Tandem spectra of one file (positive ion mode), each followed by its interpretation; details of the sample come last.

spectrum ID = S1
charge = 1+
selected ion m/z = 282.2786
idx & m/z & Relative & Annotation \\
1 & 95.0853 & 9 & C7H11+ \\
2 & 97.0646 & 3 & C6H9O+ \\
3 & 97.1010 & 13 & C7H13+ \\
4 & 100.0755 & 6 & C5H10NO+ \\
5 & 109.1010 & 8 & C8H13+ \\
6 & 111.0803 & 5 & C7H11O+ \\
7 & 111.1168 & 9 & C8H15+ \\
8 & 114.0912 & 11 & C6H12NO+ \\
9 & 121.1011 & 7 & C9H13+ \\
10 & 123.1169 & 5 & C9H15+ \\
11 & 125.0961 & 5 & C8H13O+ \\
12 & 128.1070 & 8 & C7H14NO+ \\
13 & 135.1169 & 11 & C10H15+ \\
14 & 139.1118 & 5 & C9H15O+ \\
15 & 142.1226 & 6 & C8H16NO+ \\
16 & 149.1325 & 10 & C11H17+ \\
17 & 153.1274 & 4 & C10H17O+ \\
18 & 156.1384 & 5 & C9H18NO+ \\
19 & 163.1482 & 7 &  \\
20 & 170.1539 & 4 & C10H20NO+ \\
21 & 177.1638 & 5 &  \\
22 & 184.1694 & 4 & C11H22NO+ (loss of C7H14) \\
23 & 191.1796 & 4 &  \\
24 & 198.1854 & 4 & C12H24NO+ (loss of C6H12) \\
25 & 212.2009 & 3 & C13H26NO+ (loss of C5H10) \\
26 & 247.2422 & 34 & C18H31+ (loss of H2O + NH3) \\
27 & 265.2526 & 31 & C18H33O+ (loss of NH3) \\
28 & 282.2793 & 100 & C18H36NO+ (precursor) \\
END
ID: A weak lead: FA 18:1 amide, C18H35NO, [M+H]+. Elutes at 4068 s.

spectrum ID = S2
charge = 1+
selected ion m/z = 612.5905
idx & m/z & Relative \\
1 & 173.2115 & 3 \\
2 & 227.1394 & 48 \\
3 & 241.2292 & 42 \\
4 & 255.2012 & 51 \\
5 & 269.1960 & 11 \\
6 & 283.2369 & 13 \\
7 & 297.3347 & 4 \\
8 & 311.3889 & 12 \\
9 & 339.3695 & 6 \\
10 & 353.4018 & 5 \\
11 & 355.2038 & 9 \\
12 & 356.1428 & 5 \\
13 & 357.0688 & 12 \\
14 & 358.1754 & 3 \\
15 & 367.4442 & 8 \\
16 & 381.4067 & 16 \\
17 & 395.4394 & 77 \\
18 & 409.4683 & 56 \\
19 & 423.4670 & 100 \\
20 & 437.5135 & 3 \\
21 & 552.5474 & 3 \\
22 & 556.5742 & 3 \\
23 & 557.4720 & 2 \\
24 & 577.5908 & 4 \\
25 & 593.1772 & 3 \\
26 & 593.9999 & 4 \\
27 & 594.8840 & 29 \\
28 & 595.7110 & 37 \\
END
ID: Ion formula probably C38H78NO4+. Much of the strong signal is not assigned to this ion. Elutes at 4072 s.

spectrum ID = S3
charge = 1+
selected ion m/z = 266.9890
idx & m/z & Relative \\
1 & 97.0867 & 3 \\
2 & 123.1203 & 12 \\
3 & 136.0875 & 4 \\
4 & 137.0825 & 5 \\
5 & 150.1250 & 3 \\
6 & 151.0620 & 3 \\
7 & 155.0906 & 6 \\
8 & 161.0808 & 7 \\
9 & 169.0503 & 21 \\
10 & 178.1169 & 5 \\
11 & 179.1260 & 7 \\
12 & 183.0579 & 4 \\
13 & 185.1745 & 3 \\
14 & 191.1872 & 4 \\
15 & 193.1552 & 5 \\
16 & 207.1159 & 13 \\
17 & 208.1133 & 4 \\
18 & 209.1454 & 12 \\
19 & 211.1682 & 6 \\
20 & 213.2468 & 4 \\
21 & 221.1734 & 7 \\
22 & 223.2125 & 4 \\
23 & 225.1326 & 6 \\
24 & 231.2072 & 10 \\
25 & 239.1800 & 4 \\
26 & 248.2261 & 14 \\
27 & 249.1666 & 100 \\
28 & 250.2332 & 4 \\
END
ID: Likely inorganic or metal-containing ion. A better scan would help confirm this. Elutes at 4081 s.

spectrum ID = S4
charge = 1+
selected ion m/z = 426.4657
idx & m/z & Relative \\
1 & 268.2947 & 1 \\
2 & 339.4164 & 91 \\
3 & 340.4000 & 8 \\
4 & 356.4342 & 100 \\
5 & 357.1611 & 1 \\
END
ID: The ion is C28H60NO+. A better scan would help confirm this. Elutes at 4092 s.

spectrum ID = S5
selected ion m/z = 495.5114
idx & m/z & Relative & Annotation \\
1 & 95.0851 & 14 & C7H11+ \\
2 & 97.1009 & 13 & C7H13+ \\
3 & 103.0751 & 18 & C5H11O2+ \\
4 & 109.1010 & 9 & C8H13+ \\
5 & 111.1165 & 7 & C8H15+ \\
6 & 121.1011 & 9 & C9H13+ \\
7 & 125.0962 & 10 & C8H13O+ \\
8 & 135.1169 & 15 & C10H15+ \\
9 & 139.1118 & 14 & C9H15O+ \\
10 & 149.1326 & 12 & C11H17+ \\
11 & 153.1275 & 13 & C10H17O+ \\
12 & 163.1477 & 11 & C12H19+ \\
13 & 167.1430 & 10 & C11H19O+ \\
14 & 177.1637 & 7 & C13H21+ \\
15 & 181.1585 & 12 & C12H21O+ \\
16 & 201.1849 & 10 & C12H25O2+ \\
17 & 215.2004 & 9 & C13H27O2+ \\
18 & 229.2154 & 8 & C14H29O2+ \\
19 & 243.2319 & 11 & C15H31O2+ \\
20 & 257.2473 & 8 & C16H33O2+ \\
21 & 271.2637 & 8 & C17H35O2+ \\
22 & 285.2789 & 8 & C18H37O2+ \\
23 & 313.3103 & 9 & C20H41O2+ \\
24 & 327.3249 & 7 & C21H43O2+ \\
25 & 355.3564 & 7 & C23H47O2+ \\
26 & 383.1411 & 13 &  \\
27 & 439.2029 & 47 &  \\
28 & 495.5129 & 100 & C33H67O2+ (precursor) \\
END
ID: Ion formula probably C33H67O2+. Elutes at 4094 s.

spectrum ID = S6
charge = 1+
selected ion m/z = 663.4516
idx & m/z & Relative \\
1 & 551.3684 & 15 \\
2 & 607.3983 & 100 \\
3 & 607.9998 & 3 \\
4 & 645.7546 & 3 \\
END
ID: The ion is C42H64O4P+. A better scan would help confirm this. Much of the strong signal is not assigned to this ion. Elutes at 4104 s.

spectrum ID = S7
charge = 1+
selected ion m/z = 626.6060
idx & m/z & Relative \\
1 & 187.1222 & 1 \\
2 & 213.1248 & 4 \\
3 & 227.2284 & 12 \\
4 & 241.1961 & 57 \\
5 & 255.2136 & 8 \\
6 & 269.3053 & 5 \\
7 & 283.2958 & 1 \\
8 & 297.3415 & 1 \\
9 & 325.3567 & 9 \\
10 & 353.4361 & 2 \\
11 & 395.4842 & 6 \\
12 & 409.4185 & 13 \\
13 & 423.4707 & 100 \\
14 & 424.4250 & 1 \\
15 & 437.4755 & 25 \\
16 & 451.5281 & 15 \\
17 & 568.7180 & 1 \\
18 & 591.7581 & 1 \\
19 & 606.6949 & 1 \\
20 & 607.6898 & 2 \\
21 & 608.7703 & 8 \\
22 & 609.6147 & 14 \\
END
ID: Ion formula probably C39H80NO4+. A better scan would help confirm this. Much of the strong signal is not assigned to this ion. Elutes at 4114 s.

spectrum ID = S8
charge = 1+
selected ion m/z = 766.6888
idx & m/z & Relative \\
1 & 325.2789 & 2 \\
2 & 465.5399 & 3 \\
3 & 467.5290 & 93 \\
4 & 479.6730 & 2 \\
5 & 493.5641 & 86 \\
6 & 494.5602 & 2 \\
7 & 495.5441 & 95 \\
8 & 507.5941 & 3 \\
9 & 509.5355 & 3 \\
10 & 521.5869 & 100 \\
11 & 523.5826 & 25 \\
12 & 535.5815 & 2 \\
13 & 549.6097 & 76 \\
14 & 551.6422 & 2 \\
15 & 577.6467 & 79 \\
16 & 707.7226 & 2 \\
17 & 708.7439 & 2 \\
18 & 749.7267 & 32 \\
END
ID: The ion is C47H92NO6+. A better scan would help confirm this. Elutes at 4119 s.

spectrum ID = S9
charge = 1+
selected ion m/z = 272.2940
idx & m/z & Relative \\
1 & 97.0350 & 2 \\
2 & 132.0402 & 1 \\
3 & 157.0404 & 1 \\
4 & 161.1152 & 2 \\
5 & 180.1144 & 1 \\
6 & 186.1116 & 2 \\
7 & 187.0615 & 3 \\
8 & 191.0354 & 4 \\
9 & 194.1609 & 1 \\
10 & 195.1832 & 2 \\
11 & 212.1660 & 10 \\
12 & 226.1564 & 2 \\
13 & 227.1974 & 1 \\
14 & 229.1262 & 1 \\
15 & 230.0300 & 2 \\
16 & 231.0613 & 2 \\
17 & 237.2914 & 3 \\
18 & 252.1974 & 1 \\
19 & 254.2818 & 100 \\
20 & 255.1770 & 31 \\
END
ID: Ion formula probably C17H38NO+. A better scan would help confirm this. Elutes at 4124 s.

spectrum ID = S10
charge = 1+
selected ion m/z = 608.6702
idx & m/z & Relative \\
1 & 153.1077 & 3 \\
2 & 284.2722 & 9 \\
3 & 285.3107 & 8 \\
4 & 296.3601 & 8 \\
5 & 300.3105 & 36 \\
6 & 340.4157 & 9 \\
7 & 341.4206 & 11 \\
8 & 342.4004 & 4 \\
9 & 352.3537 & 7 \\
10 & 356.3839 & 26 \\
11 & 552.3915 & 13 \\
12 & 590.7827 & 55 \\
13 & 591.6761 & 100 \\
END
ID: Ion formula probably C41H86NO+. A better scan would help confirm this. Elutes at 4126 s.

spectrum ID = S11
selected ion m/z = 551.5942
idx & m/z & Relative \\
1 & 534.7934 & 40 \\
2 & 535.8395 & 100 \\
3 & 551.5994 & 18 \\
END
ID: Ion formula probably C37H76NO+. What was isolated is the M+1 isotope of that ion. Elutes at 4127 s.

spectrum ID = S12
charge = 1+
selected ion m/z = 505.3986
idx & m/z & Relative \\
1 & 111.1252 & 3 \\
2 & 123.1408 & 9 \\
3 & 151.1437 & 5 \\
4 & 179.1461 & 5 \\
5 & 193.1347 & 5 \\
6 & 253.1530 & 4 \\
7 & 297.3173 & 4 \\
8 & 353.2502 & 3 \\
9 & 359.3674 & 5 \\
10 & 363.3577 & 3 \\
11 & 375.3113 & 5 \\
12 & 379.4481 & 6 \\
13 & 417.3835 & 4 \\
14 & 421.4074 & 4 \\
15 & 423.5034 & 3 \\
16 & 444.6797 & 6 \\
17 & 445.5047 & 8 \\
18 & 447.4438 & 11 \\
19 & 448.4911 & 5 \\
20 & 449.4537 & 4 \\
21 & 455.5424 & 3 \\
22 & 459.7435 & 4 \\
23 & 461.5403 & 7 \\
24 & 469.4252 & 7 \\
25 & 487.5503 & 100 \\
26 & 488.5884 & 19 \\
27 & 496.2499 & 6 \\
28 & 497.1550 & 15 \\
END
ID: Ion formula probably C30H53N2O4+. A better scan would help confirm this. Elutes at 4128 s.

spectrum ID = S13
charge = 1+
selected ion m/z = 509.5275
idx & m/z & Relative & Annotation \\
1 & 95.0852 & 53 & C7H11+ \\
2 & 97.1009 & 60 & C7H13+ \\
3 & 103.0752 & 63 & C5H11O2+ \\
4 & 107.0854 & 20 & C8H11+ \\
5 & 109.1010 & 39 & C8H13+ \\
6 & 111.0802 & 21 & C7H11O+ \\
7 & 111.1165 & 27 & C8H15+ \\
8 & 117.0907 & 32 & C6H13O2+ \\
9 & 121.1011 & 40 & C9H13+ \\
10 & 123.1168 & 24 & C9H15+ \\
11 & 125.0959 & 29 & C8H13O+ \\
12 & 135.1170 & 45 & C10H15+ \\
13 & 139.1118 & 44 & C9H15O+ \\
14 & 149.1323 & 45 & C11H17+ \\
15 & 153.1273 & 40 & C10H17O+ \\
16 & 163.1482 & 37 & C12H19+ \\
17 & 167.1432 & 28 & C11H19O+ \\
18 & 177.1640 & 28 & C13H21+ \\
19 & 181.1586 & 23 & C12H21O+ \\
20 & 187.1696 & 22 & C11H23O2+ \\
21 & 201.1845 & 21 & C12H25O2+ \\
22 & 215.2006 & 24 & C13H27O2+ \\
23 & 229.2162 & 29 & C14H29O2+ \\
24 & 243.2324 & 24 & C15H31O2+ \\
25 & 271.2626 & 22 & C17H35O2+ \\
26 & 299.2939 & 21 & C19H39O2+ \\
27 & 450.9786 & 53 &  \\
28 & 509.5305 & 100 & C34H69O2+ (precursor) \\
END
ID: [M+H]+ of C34H68O2; a weak lead is Methyl Tritriacontanoate, CCCCCCCCCCCCCCCCCCCCCCCCCCCCCCCCC(=O)OC or something close to it. Likely class: Fatty Acyls. Elutes at 4132 s.
Candidates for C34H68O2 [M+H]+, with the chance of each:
  Methyl Tritriacontanoate, CCCCCCCCCCCCCCCCCCCCCCCCCCCCCCCCC(=O)OC 0.14
  decyl tetracosanoate, CCCCCCCCCCCCCCCCCCCCCCCC(=O)OCCCCCCCCCC 0.08
  octyl hexacosanoate, CCCCCCCCCCCCCCCCCCCCCCCCCC(=O)OCCCCCCCC 0.06
  not listed 0.72

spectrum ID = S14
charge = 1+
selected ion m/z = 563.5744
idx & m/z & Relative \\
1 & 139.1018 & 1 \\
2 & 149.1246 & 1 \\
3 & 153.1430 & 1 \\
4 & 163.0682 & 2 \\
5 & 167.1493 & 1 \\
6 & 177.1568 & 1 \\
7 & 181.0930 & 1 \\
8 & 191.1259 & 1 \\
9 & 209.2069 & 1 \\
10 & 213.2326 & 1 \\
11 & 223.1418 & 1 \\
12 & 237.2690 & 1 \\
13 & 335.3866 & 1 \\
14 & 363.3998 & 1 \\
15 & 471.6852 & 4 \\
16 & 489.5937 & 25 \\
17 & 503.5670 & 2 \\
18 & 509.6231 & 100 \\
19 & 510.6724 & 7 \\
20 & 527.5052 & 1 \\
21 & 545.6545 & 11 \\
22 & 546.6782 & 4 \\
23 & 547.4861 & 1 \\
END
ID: Likely inorganic or metal-containing ion. Elutes at 4134 s.

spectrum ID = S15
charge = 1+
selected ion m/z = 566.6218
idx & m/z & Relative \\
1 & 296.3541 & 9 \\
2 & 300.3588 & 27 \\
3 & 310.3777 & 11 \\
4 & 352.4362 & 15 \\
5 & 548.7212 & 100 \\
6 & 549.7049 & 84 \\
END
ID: Likely inorganic or metal-containing ion. Elutes at 4137 s.

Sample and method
Source: Homo sapiens
Mass spectrometer: LTQ Orbitrap Velos
Material: Calu-3 2B4 cells
Time: 18 hours
Treatment: MERS-CoV delta35 mutant infection
Method: lipidomics, positive mode
Title: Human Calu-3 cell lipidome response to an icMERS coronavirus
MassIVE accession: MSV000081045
